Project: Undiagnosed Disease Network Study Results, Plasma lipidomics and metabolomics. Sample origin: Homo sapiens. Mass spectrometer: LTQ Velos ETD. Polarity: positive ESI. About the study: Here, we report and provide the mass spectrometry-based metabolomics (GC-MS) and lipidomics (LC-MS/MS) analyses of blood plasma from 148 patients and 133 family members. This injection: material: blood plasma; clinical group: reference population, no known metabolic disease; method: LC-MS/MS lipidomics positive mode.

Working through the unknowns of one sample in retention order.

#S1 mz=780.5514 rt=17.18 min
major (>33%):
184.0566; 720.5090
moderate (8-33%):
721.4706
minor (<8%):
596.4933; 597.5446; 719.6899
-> Tentative composition C44H79NO8P+.

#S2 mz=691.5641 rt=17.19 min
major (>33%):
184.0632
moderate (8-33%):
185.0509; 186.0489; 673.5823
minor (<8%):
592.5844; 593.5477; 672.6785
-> Reads as inorganic or metal-containing ion. A better scan would help confirm this. Estimated probability 0.70.

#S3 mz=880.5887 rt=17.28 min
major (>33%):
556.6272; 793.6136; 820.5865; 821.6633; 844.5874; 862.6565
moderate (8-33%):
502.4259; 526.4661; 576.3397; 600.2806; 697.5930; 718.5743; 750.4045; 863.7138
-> Fragments: 718.5743 C40H81NO7P+, 502.4259 C32H56NO3+. Tentative composition C45H87NO13P+.

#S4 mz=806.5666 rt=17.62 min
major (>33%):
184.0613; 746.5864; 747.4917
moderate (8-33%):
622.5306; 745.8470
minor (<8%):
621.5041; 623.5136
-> Tentative composition C46H81NO8P+. A better scan would help confirm this.

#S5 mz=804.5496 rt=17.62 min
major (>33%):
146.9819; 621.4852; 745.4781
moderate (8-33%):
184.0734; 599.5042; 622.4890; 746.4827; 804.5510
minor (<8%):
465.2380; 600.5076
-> Losses from the precursor: C3H9N to 745.4781. Assigned ions: 745.4781 C41H71NaO8P+, 146.9819 C2H5NaO4P+. C44H80NNaO8P+; most likely C44H80NO8P as [M+Na]+. No structure assigned. Likely class: Glycerophospholipids. Estimated probability 0.82.

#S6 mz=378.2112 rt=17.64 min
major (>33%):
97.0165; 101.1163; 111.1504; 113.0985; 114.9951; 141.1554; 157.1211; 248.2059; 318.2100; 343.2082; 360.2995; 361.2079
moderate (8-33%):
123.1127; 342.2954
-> Tentative composition C17H32NO8+. A better scan would help confirm this.

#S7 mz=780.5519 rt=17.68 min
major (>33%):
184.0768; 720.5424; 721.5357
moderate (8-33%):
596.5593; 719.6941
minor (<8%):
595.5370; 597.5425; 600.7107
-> Assigned ions: 597.5425 C37H73O5+, 596.5593 C37H74NO4+. C44H79NO8P+; most likely C44H78NO8P as [M+H]+. No structure assigned.

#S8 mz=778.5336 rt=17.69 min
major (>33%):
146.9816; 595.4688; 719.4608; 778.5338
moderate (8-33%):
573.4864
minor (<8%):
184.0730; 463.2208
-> Losses from the precursor: C3H9N to 719.4608. Fragment formulas: 719.4608 C39H69NaO8P+, 146.9816 C2H5NaO4P+. Tentative composition C42H78NNaO8P+. Likely class: Glycerophospholipids. Estimated probability 0.51.

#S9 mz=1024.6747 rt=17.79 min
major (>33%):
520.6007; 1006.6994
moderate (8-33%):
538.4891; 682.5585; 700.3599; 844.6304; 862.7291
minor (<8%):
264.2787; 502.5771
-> Fragment formulas: 844.6304 C50H86NO9+, 682.5585 C40H76NO7+. Tentative composition C52H98NO18+. Much of the strong signal is not assigned to this ion.

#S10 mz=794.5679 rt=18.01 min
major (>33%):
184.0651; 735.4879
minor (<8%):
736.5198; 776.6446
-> Tentative composition C45H81NO8P+. A better scan would help confirm this. Estimated probability 0.73.

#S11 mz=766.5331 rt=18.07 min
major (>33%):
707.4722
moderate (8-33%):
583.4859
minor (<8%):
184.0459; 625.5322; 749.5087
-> Ion formula C41H78NNaO8P+; adduct and structure open. A better scan would help confirm this. Much of the strong signal is not assigned to this ion.

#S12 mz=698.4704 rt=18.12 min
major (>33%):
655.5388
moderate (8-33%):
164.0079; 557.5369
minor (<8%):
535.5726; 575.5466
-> Ion formula C36H70NNaO8P+; adduct and structure open. A better scan would help confirm this. Much of the strong signal is not assigned to this ion.

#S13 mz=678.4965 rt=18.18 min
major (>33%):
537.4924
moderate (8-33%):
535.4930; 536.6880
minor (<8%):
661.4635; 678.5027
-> Reads as inorganic or metal-containing ion. A better scan would help confirm this. Estimated probability 0.78.

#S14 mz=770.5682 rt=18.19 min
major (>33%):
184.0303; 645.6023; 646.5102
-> Tentative composition C43H81NO8P+.

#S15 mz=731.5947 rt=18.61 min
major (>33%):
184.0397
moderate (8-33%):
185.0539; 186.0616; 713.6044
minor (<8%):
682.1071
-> A weak lead: SM 36:2;O2, C41H81N2O6P, [M+H]+. The selected precursor is its M+2 isotope peak. Estimated probability 0.59.
